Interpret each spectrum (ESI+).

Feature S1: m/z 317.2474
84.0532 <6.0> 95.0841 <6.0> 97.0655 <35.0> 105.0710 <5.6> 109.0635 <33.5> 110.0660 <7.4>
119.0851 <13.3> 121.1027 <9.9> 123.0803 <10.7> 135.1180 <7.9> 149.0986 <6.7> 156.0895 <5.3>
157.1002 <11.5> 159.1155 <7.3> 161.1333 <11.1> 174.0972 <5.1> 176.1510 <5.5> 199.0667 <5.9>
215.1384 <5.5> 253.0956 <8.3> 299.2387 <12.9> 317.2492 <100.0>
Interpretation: The ion is C21H33O2+. Observed at 6.8 min.

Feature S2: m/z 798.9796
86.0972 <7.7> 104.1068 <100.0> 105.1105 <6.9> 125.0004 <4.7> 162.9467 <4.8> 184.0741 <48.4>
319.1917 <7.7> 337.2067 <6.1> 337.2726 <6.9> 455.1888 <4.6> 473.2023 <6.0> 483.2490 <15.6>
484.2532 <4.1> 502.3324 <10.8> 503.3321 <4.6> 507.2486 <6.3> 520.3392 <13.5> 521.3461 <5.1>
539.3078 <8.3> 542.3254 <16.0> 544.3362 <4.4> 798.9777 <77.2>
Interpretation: Fragments with one fitting formula: 104.1068 C5H14NO+, 86.0972 C5H12N+. No formula scored well. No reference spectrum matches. Observed at 7.6 min.

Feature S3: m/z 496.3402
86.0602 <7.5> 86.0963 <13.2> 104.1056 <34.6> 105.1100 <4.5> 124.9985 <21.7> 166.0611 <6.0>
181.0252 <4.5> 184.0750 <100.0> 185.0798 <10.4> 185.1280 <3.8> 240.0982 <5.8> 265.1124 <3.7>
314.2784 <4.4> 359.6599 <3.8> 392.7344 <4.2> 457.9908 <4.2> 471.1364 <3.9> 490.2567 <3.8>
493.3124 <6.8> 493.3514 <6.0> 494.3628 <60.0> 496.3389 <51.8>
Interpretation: The ion is C24H51NO7P+. This scan alone may not settle the call. Observed at 8.4 min.

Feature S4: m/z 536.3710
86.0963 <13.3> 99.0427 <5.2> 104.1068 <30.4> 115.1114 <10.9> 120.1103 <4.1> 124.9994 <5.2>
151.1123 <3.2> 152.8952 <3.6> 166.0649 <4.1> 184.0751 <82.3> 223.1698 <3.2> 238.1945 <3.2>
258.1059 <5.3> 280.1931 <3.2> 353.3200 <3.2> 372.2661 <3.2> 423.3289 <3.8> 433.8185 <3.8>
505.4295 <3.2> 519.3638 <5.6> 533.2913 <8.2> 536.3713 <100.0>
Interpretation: Probably LPC 19:1, C27H54NO7P, as [M+H]+. Observed at 8.5 min.

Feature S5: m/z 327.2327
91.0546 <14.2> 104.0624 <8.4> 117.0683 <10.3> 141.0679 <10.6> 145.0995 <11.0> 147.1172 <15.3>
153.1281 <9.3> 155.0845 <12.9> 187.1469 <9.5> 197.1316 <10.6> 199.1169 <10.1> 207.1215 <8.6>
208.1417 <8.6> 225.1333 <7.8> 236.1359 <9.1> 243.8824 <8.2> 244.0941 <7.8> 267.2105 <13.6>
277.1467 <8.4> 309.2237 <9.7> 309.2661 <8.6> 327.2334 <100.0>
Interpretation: Mass differences fit C2H4O2 to 267.2105. The ion is C22H31O2+. Observed at 8.5 min.

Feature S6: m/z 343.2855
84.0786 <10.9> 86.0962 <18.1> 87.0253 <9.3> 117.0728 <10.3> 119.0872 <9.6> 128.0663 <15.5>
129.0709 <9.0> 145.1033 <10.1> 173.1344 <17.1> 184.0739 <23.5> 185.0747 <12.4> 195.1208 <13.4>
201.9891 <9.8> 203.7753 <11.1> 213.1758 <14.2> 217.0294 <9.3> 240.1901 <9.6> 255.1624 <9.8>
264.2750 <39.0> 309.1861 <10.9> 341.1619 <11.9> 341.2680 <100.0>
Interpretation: Fragments with one fitting formula: 86.0962 C5H12N+. No formula scored well. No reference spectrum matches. Observed at 9.0 min.

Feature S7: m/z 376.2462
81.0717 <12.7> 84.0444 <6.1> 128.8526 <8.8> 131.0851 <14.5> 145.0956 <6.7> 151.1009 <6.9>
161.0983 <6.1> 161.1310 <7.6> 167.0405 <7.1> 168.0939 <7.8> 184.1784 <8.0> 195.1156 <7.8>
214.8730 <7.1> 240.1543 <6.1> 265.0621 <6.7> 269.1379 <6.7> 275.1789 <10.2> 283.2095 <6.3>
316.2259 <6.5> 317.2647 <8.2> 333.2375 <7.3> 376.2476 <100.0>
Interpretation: Mass differences fit C2H4O2 to 316.2259. Fragments with one fitting formula: 131.0851 C10H11+, 84.0444 C4H6NO+. No formula scored well. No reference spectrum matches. Observed at 9.2 min.

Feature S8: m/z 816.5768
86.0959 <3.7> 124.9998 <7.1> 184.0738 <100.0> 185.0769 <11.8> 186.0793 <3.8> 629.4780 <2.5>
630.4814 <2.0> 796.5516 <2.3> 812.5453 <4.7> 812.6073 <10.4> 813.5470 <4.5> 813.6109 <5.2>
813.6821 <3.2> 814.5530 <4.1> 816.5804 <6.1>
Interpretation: A weak lead: PC 36:3;O2, C44H82NO10P, [M+H]+. Observed at 10.8 min.

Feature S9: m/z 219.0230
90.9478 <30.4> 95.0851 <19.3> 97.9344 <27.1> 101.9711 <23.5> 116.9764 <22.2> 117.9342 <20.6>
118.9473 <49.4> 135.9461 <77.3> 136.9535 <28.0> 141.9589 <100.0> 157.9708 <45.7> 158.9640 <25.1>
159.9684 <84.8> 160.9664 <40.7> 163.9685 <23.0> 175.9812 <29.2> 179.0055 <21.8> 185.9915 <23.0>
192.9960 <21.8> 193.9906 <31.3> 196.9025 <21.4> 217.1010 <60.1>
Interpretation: Likely inorganic or metal-containing ion. Observed at 15.0 min.

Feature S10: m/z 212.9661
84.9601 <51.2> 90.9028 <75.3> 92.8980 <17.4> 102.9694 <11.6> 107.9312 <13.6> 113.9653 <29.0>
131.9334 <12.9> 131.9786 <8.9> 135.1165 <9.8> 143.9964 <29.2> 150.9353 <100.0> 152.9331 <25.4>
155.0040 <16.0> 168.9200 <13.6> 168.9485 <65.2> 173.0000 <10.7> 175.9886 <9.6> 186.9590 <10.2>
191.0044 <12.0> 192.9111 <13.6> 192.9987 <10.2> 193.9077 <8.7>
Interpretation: Likely inorganic or metal-containing ion. Observed at 15.0 min.

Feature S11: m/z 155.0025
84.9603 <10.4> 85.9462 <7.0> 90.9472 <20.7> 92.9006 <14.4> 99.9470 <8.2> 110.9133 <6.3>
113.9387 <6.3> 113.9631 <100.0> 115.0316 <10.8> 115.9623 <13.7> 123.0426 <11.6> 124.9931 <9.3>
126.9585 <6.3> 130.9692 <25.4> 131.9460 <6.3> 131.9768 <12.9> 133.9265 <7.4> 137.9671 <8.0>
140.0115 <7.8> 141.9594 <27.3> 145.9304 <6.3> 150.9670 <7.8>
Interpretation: Likely inorganic or metal-containing ion. Observed at 15.0 min.

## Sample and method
Organism: Homo sapiens
Acquired on: maXis 4G
Study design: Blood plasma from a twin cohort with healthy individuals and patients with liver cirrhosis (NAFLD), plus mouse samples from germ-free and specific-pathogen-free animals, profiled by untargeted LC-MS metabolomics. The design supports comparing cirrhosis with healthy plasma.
Preparation in this study: Plasma extracted with the blood plasma SOP; analysed by untargeted LC-MS/MS on a maXis 4G QTOF.
Sample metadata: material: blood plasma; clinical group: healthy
Study: Nobel twin study blood plasma
